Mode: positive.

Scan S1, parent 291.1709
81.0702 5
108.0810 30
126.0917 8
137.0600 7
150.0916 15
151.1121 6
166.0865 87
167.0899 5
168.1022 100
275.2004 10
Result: Tentative formulas, best first: C16H23N2O3+ (score 0.74, explains 92%). The first would be C16H22N2O3 as [M+H]+. Under C16H23N2O3+: fragment formulas: 168.1022 C9H14NO2+, 166.0865 C9H12NO2+, 151.1121 C10H15O+, 150.0916 C9H12NO+, 137.0600 C8H9O2+, 126.0917 C7H12NO+, 108.0810 C7H10N+, 81.0702 C6H9+.

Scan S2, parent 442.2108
115.0757 15 C6H11O2+
130.0656 12 C9H8N+
188.0688 25 C9H11NNaO2+
189.0769 14 C9H12NNaO2+•
202.0846 70 C10H13NNaO2+
313.1527 33 C16H22N2NaO3+ loss of C9H7N
317.1265 56 C18H18N2NaO2+ loss of C7H11NO
318.1301 11
325.1528 27 C17H22N2NaO3+ loss of C8H7N
442.2107 100 C25H29N3NaO3+ (precursor)
Result: Likely formula C25H29N3O3 ([M+Na]+, ion C25H29N3NaO3+). Estimated probability 0.76.

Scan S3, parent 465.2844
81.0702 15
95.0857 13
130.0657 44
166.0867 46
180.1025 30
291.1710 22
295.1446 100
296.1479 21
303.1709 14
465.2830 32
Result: Small ions: 130.0657 C9H8N+, 95.0857 C7H11+, 81.0702 C6H9+.

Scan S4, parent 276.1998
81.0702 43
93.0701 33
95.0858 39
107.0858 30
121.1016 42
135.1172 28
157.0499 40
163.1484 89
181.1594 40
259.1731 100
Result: Mass differences fit NH3 to 259.1731. Tentative formulas, best first: C14H30NO2S+ (score 0.86, explains 90%). The first would be C14H29NO2S as [M+H]+. Under C14H30NO2S+: fragments: 259.1731 C14H27O2S+, 181.1594 C12H21O+, 163.1484 C12H19+, 135.1172 C10H15+, 121.1016 C9H13+, 107.0858 C8H11+, 95.0858 C7H11+, 93.0701 C7H9+, 81.0702 C6H9+.

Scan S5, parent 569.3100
180.1024 100 C10H14NO2+
267.1474 97 C15H20N2NaO+
328.1664 30 C18H22N3O3+
400.2379 69 C24H31N3NaO+ loss of C8H11NO3
569.3107 86 C32H42N4NaO4+ (precursor)
Result: Likely formula C32H42N4O4 ([M+Na]+, ion C32H42N4NaO4+). Likely class: Tetrapyrroles and derivatives. Another ion of the same compound would help confirm this. Estimated probability 0.75.

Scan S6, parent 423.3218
114.0916 12 C6H12NO+
130.0655 16 C9H8N+
131.0688 7
131.1182 10 C6H15N2O+
240.2323 100 C15H30NO+ loss of C9H13NO3
241.2357 19
257.1900 7
353.2477 9
377.2802 13 C22H37N2O3+ loss of C2H6O
405.3116 8 C24H41N2O3+ loss of H2O
Result: Ion formula probably C24H43N2O4+. Another ion of the same compound would help confirm this. Estimated probability 0.68.

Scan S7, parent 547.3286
83.0858 4 C6H11+
134.0968 5 C9H12N+
180.1023 42 C10H14NO2+
181.1057 4
255.1495 100 C16H19N2O+
256.1530 18
271.1445 6 C16H19N2O2+
422.2444 88 C25H32N3O3+ loss of C7H11NO
423.2476 27
547.3286 19 C32H43N4O4+ (precursor)
Result: Likely formula C32H42N4O4 ([M+H]+, ion C32H43N4O4+). Likely class: Tetrapyrroles and derivatives. Estimated probability 0.78.

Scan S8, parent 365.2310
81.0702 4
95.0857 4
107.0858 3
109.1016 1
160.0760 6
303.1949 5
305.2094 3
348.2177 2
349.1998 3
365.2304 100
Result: Mass differences fit C2H4O2 to 305.2094. Small ions: 109.1016 C8H13+, 107.0858 C8H11+, 95.0857 C7H11+, 81.0702 C6H9+.

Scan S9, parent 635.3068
124.0763 4
180.1022 38 C10H14NO2+
181.1055 5
202.0847 6
257.1649 8 C16H21N2O+
291.1703 3
301.1548 3
303.1706 10 C17H23N2O3+
345.1448 100 C18H21N2O5+
346.1477 19
Result: Likely formula C34H42N4O8 ([M+H]+, ion C34H43N4O8+). Likely class: Tetrapyrroles and derivatives. Estimated probability 0.86.

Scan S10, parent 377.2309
67.0547 7 C5H7+
69.0703 4 C5H9+
81.0702 11 C6H9+
95.0857 14 C7H11+
109.1015 5 C8H13+
121.1016 5 C9H13+
123.1172 5 C9H15+
361.2859 7
377.2305 100 C20H34NaO5+ (precursor)
Result: Ion formula probably C20H34NaO5+. Estimated probability 0.51.

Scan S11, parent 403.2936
62.9822 7
81.0702 3 C6H9+
93.0701 1 C7H9+
95.0857 5 C7H11+
107.0858 1 C8H11+
109.1014 1 C8H13+
277.2168 2 C18H29O2+ loss of C4H11N2NaO
323.1964 4
341.2070 2
403.2938 100 C22H40N2NaO3+ (precursor)
Result: Likely formula C22H40N2O3 ([M+Na]+, ion C22H40N2NaO3+). Another ion of the same compound would help confirm this. Estimated probability 0.88.

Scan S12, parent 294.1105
81.0702 9 C6H9+
90.9768 47
108.0810 32 C7H10N+ loss of C9H7NaO3
121.0652 12 C8H9O+ loss of C8H8NNaO2
150.0918 13 C9H12NO+ loss of C7H5NaO2
158.9644 20
168.1023 100 C9H14NO2+ loss of C7H3NaO
169.1056 19
277.2168 14
294.1106 56 C16H17NNaO3+ (precursor)
Result: Likely Piperyline, O=C(C=CC=Cc1ccc2c(c1)OCO2)N1CCCC1 (C16H17NO3, [M+Na]+). Likely class: Benzodioxoles. Another ion of the same compound would help confirm this. Estimated probability 0.85.

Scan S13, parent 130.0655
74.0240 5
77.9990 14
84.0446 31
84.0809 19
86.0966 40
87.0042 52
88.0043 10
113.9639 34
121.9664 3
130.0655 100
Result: Ion formula probably C9H8N+. This spectrum alone may not be enough to confirm it. Some main peaks are unassigned, so the spectrum may be mixed.

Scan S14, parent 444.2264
130.0656 18 C9H8N+
148.0737 35 C7H11NNaO+
202.0846 100 C10H13NNaO2+
203.0880 11
315.1684 43 C16H24N2NaO3+ loss of C9H7N
316.1718 8
319.1423 4 C18H20N2NaO2+ loss of C7H11NO
327.1684 20 C17H24N2NaO3+ loss of C8H7N
328.1718 4
444.2264 76 C25H31N3NaO3+ (precursor)
Result: Ion formula probably C25H31N3NaO3+. Likely class: Indoles and derivatives. Estimated probability 0.89.

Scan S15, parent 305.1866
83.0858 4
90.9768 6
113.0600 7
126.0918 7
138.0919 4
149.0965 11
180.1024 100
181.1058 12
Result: Tentative formulas, best first: C17H25N2O3+ (score 0.87, explains 79%). The first would be C17H24N2O3 as [M+H]+. Under C17H25N2O3+: main product ions: 180.1024 C10H14NO2+, 149.0965 C10H13O+, 126.0918 C7H12NO+, 113.0600 C6H9O2+.
